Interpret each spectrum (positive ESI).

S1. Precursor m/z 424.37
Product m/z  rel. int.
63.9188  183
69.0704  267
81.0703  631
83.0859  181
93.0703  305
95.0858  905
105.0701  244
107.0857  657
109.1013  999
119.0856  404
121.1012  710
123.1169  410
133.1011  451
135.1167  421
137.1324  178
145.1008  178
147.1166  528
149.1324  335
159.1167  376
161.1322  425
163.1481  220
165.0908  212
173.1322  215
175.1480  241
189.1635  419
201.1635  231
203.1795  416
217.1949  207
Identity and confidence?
Low-mass fragments fit 173.1322 C13H17+, 163.1481 C12H19+, 161.1322 C12H17+, 159.1167 C12H15+, 149.1324 C11H17+, 147.1166 C11H15+, 145.1008 C11H13+, 137.1324 C10H17+, 123.1169 C9H15+, 119.0856 C9H11+, 109.1013 C8H13+, 107.0857 C8H11+, 105.0701 C8H9+, 95.0858 C7H11+, 93.0703 C7H9+, 83.0859 C6H11+, 81.0703 C6H9+, 69.0704 C5H9+. No confident formula. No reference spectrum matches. Retention 389 s.

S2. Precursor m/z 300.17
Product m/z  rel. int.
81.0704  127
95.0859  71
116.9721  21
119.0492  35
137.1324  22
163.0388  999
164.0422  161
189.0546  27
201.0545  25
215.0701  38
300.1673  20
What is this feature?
Low-mass fragments fit 95.0859 C7H11+, 81.0704 C6H9+. No confident formula. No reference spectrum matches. Retention 383 s.

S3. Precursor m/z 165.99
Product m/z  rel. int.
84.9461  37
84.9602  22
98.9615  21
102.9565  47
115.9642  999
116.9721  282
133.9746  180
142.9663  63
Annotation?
Likely inorganic or metal-containing ion. Retention 383 s.

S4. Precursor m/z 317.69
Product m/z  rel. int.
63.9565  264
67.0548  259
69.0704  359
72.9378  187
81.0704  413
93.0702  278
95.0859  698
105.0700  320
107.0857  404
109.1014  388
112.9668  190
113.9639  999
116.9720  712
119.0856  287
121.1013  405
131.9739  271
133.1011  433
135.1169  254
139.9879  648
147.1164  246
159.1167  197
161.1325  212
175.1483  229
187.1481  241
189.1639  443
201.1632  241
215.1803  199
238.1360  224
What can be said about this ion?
Low-mass fragments fit 109.1014 C8H13+, 107.0857 C8H11+, 105.0700 C8H9+, 95.0859 C7H11+, 93.0702 C7H9+, 81.0704 C6H9+, 69.0704 C5H9+, 67.0548 C5H7+. No confident formula. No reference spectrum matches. Retention 386 s.

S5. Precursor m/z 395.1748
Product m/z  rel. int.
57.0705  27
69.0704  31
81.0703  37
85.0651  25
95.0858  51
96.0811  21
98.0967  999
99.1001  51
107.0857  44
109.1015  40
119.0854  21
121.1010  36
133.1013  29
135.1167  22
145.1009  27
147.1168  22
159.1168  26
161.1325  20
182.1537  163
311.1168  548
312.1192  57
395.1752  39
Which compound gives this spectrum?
Low-mass fragments fit 98.0967 C6H12N+, 95.0858 C7H11+. No confident formula. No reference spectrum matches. Retention 392 s.

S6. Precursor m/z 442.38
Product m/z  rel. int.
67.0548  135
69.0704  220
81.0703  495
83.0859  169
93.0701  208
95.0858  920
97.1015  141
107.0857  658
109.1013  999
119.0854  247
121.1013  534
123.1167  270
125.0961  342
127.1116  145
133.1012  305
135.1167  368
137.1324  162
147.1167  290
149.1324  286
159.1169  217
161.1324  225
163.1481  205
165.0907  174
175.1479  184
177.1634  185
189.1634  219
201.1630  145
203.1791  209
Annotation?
Low-mass fragments fit 163.1481 C12H19+, 161.1324 C12H17+, 159.1169 C12H15+, 149.1324 C11H17+, 147.1167 C11H15+, 137.1324 C10H17+, 127.1116 C8H15O+, 125.0961 C8H13O+, 123.1167 C9H15+, 119.0854 C9H11+, 109.1013 C8H13+, 107.0857 C8H11+, 97.1015 C7H13+, 95.0858 C7H11+, 93.0701 C7H9+, 83.0859 C6H11+, 81.0703 C6H9+, 69.0704 C5H9+, 67.0548 C5H7+. No confident formula. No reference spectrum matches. Retention 389 s.

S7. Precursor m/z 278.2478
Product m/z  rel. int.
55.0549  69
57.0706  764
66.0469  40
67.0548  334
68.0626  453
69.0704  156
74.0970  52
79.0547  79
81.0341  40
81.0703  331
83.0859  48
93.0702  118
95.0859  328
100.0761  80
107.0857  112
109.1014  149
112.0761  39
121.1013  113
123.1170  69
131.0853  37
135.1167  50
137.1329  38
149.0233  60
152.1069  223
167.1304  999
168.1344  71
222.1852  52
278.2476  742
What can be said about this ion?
Low-mass fragments fit 152.1069 C9H14NO+, 123.1170 C9H15+, 109.1014 C8H13+, 107.0857 C8H11+, 100.0761 C5H10NO+, 95.0859 C7H11+, 93.0702 C7H9+, 81.0703 C6H9+, 79.0547 C6H7+, 74.0970 C4H12N+, 69.0704 C5H9+, 67.0548 C5H7+. No confident formula. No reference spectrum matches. Retention 387 s.

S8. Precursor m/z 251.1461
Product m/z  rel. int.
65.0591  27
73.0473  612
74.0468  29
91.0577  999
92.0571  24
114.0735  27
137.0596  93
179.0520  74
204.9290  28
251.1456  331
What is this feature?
Likely metal adduct ion. Retention 402 s.

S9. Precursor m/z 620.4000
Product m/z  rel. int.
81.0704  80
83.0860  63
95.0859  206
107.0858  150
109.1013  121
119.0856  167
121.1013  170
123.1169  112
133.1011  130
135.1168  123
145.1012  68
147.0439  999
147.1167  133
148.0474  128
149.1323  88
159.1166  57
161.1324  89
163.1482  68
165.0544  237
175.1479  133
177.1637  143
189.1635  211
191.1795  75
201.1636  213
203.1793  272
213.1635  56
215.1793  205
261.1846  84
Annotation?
Low-mass fragments fit 163.1482 C12H19+, 161.1324 C12H17+, 159.1166 C12H15+, 149.1323 C11H17+, 147.1167 C11H15+, 145.1012 C11H13+, 123.1169 C9H15+, 119.0856 C9H11+, 109.1013 C8H13+, 107.0858 C8H11+, 95.0859 C7H11+, 83.0860 C6H11+, 81.0704 C6H9+. No confident formula. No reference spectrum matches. Retention 398 s.

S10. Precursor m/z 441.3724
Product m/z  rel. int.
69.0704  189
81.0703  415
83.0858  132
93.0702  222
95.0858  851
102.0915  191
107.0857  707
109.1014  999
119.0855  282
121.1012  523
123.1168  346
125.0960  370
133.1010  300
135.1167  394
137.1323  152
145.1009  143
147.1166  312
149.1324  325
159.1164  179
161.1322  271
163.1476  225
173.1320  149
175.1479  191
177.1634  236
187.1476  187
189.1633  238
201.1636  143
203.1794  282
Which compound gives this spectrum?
Low-mass fragments fit 161.1322 C12H17+, 159.1164 C12H15+, 149.1324 C11H17+, 147.1166 C11H15+, 145.1009 C11H13+, 137.1323 C10H17+, 125.0960 C8H13O+, 123.1168 C9H15+, 119.0855 C9H11+, 109.1014 C8H13+, 107.0857 C8H11+, 102.0915 C5H12NO+, 95.0858 C7H11+, 93.0702 C7H9+, 83.0858 C6H11+, 81.0703 C6H9+, 69.0704 C5H9+. No confident formula. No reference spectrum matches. Retention 389 s.

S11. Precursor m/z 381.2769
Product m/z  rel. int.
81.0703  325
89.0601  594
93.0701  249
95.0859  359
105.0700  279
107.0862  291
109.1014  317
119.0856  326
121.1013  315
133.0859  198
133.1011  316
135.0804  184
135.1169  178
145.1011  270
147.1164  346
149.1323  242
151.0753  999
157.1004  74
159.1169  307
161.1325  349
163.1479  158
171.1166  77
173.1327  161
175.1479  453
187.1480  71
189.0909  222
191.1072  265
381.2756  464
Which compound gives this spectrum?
Low-mass fragments fit 173.1327 C13H17+, 171.1166 C13H15+, 163.1479 C12H19+, 161.1325 C12H17+, 159.1169 C12H15+, 149.1323 C11H17+, 145.1011 C11H13+, 135.0804 C9H11O+, 119.0856 C9H11+, 109.1014 C8H13+, 107.0862 C8H11+, 105.0700 C8H9+, 95.0859 C7H11+, 93.0701 C7H9+, 89.0601 C4H9O2+, 81.0703 C6H9+. No confident formula. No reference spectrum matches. Retention 399 s.

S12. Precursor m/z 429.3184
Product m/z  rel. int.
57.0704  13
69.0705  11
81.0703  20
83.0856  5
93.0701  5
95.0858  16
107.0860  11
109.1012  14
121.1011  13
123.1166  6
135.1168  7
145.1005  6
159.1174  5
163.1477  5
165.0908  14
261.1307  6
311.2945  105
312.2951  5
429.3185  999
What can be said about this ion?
Low-mass fragments fit 159.1174 C12H15+, 123.1166 C9H15+, 109.1012 C8H13+, 107.0860 C8H11+, 95.0858 C7H11+, 81.0703 C6H9+, 57.0704 C4H9+. No confident formula. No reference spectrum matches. Retention 401 s.

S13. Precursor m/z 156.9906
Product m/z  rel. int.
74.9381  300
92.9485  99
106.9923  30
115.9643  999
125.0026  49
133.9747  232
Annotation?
Likely inorganic or metal-containing ion. Retention 385 s.

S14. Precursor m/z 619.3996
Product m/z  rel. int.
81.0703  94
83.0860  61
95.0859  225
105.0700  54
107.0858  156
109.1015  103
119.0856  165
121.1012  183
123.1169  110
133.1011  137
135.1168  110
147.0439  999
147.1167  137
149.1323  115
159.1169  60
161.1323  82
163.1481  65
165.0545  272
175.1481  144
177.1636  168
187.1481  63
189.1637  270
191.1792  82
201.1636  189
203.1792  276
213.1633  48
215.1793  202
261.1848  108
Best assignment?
Low-mass fragments fit 163.1481 C12H19+, 161.1323 C12H17+, 159.1169 C12H15+, 149.1323 C11H17+, 147.1167 C11H15+, 123.1169 C9H15+, 119.0856 C9H11+, 109.1015 C8H13+, 107.0858 C8H11+, 105.0700 C8H9+, 95.0859 C7H11+, 83.0860 C6H11+, 81.0703 C6H9+. No confident formula. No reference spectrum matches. Retention 398 s.

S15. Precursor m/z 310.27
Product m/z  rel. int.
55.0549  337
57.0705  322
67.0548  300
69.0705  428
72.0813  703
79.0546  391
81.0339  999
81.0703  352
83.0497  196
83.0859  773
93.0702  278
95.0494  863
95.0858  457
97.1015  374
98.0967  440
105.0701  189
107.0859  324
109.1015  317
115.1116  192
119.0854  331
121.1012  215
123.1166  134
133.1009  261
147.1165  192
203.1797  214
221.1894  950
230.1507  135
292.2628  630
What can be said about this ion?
Low-mass fragments fit 115.1116 C7H15O+, 109.1015 C8H13+, 107.0859 C8H11+, 105.0701 C8H9+, 98.0967 C6H12N+, 97.1015 C7H13+, 95.0858 C7H11+, 95.0494 C6H7O+, 93.0702 C7H9+, 83.0859 C6H11+, 83.0497 C5H7O+, 81.0703 C6H9+, 81.0339 C5H5O+, 79.0546 C6H7+, 72.0813 C4H10N+, 69.0705 C5H9+, 67.0548 C5H7+, 57.0705 C4H9+. No confident formula. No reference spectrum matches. Retention 392 s.

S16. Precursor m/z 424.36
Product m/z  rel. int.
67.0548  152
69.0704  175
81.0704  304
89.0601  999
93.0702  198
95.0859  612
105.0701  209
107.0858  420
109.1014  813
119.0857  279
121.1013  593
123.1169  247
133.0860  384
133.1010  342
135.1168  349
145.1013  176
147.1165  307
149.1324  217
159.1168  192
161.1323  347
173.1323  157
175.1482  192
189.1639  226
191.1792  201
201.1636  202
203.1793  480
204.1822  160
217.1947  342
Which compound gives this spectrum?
Low-mass fragments fit 173.1323 C13H17+, 161.1323 C12H17+, 159.1168 C12H15+, 149.1324 C11H17+, 147.1165 C11H15+, 145.1013 C11H13+, 123.1169 C9H15+, 119.0857 C9H11+, 109.1014 C8H13+, 107.0858 C8H11+, 105.0701 C8H9+, 95.0859 C7H11+, 93.0702 C7H9+, 89.0601 C4H9O2+, 81.0704 C6H9+, 69.0704 C5H9+, 67.0548 C5H7+. No confident formula. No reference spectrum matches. Retention 400 s.

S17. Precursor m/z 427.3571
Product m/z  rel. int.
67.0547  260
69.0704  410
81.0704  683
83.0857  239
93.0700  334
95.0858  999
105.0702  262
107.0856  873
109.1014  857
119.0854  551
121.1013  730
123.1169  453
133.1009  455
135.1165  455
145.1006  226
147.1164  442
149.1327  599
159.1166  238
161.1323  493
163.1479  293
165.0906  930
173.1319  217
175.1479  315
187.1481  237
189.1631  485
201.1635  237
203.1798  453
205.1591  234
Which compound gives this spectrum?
Low-mass fragments fit 163.1479 C12H19+, 161.1323 C12H17+, 159.1166 C12H15+, 149.1327 C11H17+, 147.1164 C11H15+, 123.1169 C9H15+, 119.0854 C9H11+, 109.1014 C8H13+, 107.0856 C8H11+, 105.0702 C8H9+, 95.0858 C7H11+, 93.0700 C7H9+, 83.0857 C6H11+, 81.0704 C6H9+, 69.0704 C5H9+, 67.0547 C5H7+. No confident formula. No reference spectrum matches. Retention 391 s.

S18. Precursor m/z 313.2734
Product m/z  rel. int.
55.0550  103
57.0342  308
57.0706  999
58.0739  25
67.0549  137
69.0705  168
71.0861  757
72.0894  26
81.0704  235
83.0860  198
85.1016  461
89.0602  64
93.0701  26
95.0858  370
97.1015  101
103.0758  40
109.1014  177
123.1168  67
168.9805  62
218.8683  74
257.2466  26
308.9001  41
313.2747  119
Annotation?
Low-mass fragments fit 123.1168 C9H15+, 109.1014 C8H13+, 97.1015 C7H13+, 95.0858 C7H11+, 89.0602 C4H9O2+, 85.1016 C6H13+, 83.0860 C6H11+, 81.0704 C6H9+, 71.0861 C5H11+, 69.0705 C5H9+. No confident formula. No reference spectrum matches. Retention 394 s.

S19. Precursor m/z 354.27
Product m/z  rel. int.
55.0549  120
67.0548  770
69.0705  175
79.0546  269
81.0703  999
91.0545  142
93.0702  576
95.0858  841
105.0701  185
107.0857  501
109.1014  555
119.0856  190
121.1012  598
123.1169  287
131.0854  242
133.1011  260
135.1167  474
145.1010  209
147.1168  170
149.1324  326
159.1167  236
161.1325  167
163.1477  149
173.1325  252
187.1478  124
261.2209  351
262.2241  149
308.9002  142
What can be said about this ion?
Low-mass fragments fit 149.1324 C11H17+, 147.1168 C11H15+, 145.1010 C11H13+, 131.0854 C10H11+, 123.1169 C9H15+, 119.0856 C9H11+, 109.1014 C8H13+, 107.0857 C8H11+, 105.0701 C8H9+, 95.0858 C7H11+, 93.0702 C7H9+, 91.0545 C7H7+, 81.0703 C6H9+, 79.0546 C6H7+, 69.0705 C5H9+, 67.0548 C5H7+. No confident formula. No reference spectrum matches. Retention 393 s.

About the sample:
Species: Euphorbiaceae
Acquired on: Q-Exactive Plus
Preparation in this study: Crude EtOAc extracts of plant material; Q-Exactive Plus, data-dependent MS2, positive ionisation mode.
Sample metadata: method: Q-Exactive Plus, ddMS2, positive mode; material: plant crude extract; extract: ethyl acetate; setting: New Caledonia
Project: New Caledonian Euphorbiaceae part1
Repository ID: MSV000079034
